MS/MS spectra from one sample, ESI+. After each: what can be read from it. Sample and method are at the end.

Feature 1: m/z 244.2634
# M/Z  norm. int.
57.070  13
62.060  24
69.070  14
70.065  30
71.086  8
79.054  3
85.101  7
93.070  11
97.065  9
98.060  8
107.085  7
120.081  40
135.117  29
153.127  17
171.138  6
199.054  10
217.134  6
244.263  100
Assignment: C15H34NO+; most likely C15H33NO as [M+H]+. No structure assigned. RT = 357 s

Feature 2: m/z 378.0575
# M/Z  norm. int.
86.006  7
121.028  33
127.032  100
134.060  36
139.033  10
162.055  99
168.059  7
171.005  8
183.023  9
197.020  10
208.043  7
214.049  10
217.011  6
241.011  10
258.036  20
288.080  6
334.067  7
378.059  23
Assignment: Formula candidates: C16H16N3O4S2+ (score 0.73, explains 94%); C10H17N3NaO9S+ (score 0.20, explains 94%). Top candidate: [M+H]+ of C16H15N3O4S2. If C16H16N3O4S2+: fragments: 334.067 C15H16N3O2S2+, 288.080 C14H14N3O2S+, 258.036 C9H12N3O2S2+, 241.011 C9H9N2O2S2+, 208.043 C10H10NO2S+, 197.020 C8H9N2S2+, 171.005 C6H7N2S2+, 168.059 C7H10N3S+, 162.055 C9H8NO2+, 139.033 C6H7N2S+, 134.060 C8H8NO+, 127.032 C5H7N2S+, 121.028 C7H5O2+, 86.006 C3H4NS+. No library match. RT = 352 s

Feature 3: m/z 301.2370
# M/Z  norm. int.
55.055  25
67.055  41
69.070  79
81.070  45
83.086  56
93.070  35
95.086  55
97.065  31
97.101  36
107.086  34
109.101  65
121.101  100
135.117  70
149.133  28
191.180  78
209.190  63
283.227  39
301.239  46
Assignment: A weak lead: MG 14:1, C17H32O4, [M+H]+. Estimated probability 0.66. RT = 362 s.
Peak formulas, by exact mass: 55.055 C4H7+; 67.055 C5H7+; 69.070 C5H9+; 81.070 C6H9+; 83.086 C6H11+; 93.070 C7H9+; 95.086 C7H11+; 97.065 C6H9O+; 97.101 C7H13+; 107.086 C8H11+ (loss of C9H22O4); 109.101 C8H13+ (loss of C9H20O4); 121.101 C9H13+ (loss of C8H20O4); 135.117 C10H15+ (loss of C7H18O4); 149.133 C11H17+ (loss of C6H16O4); 191.180 C14H23+ (loss of C3H10O4); 209.190 C14H25O+ (loss of C3H8O3); 283.227 C17H31O3+ (loss of H2O); 301.239 C17H33O4+ precursor

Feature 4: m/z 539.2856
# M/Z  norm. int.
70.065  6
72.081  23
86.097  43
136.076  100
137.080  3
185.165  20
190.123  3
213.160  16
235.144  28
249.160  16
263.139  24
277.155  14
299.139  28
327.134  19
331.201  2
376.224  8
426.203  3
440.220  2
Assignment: Fragments with one fitting formula: 136.076 C8H10NO+, 86.097 C5H12N+, 72.081 C4H10N+, 70.065 C4H8N+. Formula candidates: C29H39N4O6+ (score 0.15, explains 100%). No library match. RT = 349 s

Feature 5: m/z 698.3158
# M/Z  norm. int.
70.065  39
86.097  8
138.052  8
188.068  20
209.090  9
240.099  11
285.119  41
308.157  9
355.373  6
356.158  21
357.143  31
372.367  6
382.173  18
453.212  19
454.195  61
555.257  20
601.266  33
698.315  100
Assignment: Fragments with one fitting formula: 86.097 C5H12N+, 70.065 C4H8N+. No formula scored well. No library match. RT = 359 s

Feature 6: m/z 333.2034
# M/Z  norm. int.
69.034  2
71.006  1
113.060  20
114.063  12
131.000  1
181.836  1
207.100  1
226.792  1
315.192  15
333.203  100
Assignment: C18H30NaO4+; most likely C18H30O4 as [M+Na]+. No structure assigned. Estimated probability 0.87. RT = 362 s.
Peak formulas, by exact mass: 69.034 C4H5O+; 113.060 C6H9O2+; 207.100 C10H16NaO3+ (loss of C8H14O); 315.192 C18H28NaO3+ (loss of H2O); 333.203 C18H30NaO4+ precursor

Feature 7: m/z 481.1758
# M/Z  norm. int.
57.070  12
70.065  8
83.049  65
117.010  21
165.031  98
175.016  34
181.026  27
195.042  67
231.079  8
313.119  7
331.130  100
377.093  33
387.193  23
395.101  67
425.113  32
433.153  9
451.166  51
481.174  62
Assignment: Precursor loses CH2O to 451.166, C4H8 to 425.113. Fragments with one fitting formula: 83.049 C5H7O+, 70.065 C4H8N+, 57.070 C4H9+. No formula scored well. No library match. RT = 352 s

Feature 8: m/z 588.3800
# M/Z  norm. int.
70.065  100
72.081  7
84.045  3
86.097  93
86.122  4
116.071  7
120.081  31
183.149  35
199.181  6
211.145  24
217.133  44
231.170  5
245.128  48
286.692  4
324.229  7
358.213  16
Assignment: Fragments with one fitting formula: 120.081 C8H10N+, 116.071 C5H10NO2+, 86.097 C5H12N+, 72.081 C4H10N+, 70.065 C4H8N+. Formula candidates: C36H50N3O4+ (score 0.26, explains 95%). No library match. RT = 348 s

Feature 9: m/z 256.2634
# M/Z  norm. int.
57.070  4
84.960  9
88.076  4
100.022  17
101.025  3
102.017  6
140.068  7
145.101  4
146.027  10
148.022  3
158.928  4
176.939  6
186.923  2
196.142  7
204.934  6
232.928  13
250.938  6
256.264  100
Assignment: Ion formula probably C16H34NO+. RT = 361 s

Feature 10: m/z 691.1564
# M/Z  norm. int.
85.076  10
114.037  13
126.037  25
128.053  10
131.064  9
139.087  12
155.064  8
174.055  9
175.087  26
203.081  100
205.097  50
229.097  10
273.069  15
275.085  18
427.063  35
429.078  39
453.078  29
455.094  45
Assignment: Fragments with one fitting formula: 139.087 C7H11N2O+, 85.076 C4H9N2+. No formula scored well. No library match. RT = 358 s

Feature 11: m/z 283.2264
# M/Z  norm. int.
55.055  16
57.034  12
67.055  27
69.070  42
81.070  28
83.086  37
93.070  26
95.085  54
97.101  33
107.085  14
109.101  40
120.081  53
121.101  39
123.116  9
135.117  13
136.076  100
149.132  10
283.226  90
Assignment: Fragments with one fitting formula: 135.117 C10H15+, 123.116 C9H15+, 121.101 C9H13+, 109.101 C8H13+, 107.085 C8H11+, 97.101 C7H13+, 95.085 C7H11+, 93.070 C7H9+, 83.086 C6H11+, 81.070 C6H9+, 69.070 C5H9+, 67.055 C5H7+, 57.034 C3H5O+, 55.055 C4H7+. No formula scored well. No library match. RT = 365 s

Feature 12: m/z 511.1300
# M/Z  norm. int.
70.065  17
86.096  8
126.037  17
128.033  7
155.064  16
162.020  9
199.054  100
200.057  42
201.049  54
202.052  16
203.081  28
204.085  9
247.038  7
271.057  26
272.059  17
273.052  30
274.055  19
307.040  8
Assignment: Fragments with one fitting formula: 86.096 C5H12N+, 70.065 C4H8N+. No formula scored well. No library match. RT = 349 s

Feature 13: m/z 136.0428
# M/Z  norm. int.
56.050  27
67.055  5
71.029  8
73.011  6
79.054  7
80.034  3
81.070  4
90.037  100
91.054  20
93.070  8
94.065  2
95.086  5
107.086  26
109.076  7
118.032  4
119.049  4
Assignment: Precursor loses CH2O2 to 90.037. Formula candidates: C4H10NO2S+ (score 0.58, explains 34%). Top candidate: [M+H]+ of C4H9NO2S. If C4H10NO2S+: fragments: 90.037 C3H8NS+, 73.011 C3H5S+, 56.050 C3H6N+. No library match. RT = 347 s

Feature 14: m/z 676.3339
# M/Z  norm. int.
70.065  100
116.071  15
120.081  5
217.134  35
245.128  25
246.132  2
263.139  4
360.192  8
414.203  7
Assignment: Fragments with one fitting formula: 116.071 C5H10NO2+, 70.065 C4H8N+. No formula scored well. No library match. RT = 359 s

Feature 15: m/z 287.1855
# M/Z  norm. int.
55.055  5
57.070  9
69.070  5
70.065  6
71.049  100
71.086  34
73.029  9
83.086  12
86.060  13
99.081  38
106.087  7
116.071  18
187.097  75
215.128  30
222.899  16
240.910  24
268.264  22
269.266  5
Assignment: Fragments with one fitting formula: 106.087 C4H12NO2+, 99.081 C6H11O+, 86.060 C4H8NO+, 83.086 C6H11+, 73.029 C3H5O2+, 71.086 C5H11+, 71.049 C4H7O+, 70.065 C4H8N+, 69.070 C5H9+, 57.070 C4H9+. No formula scored well. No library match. RT = 357 s

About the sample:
Source given for the study: food fermentation metagenome
Instrument: Q Exactive
Preparation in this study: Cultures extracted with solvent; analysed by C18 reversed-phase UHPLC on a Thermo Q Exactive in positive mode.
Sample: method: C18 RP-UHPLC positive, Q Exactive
Project: cheese cultures - Jan 2018
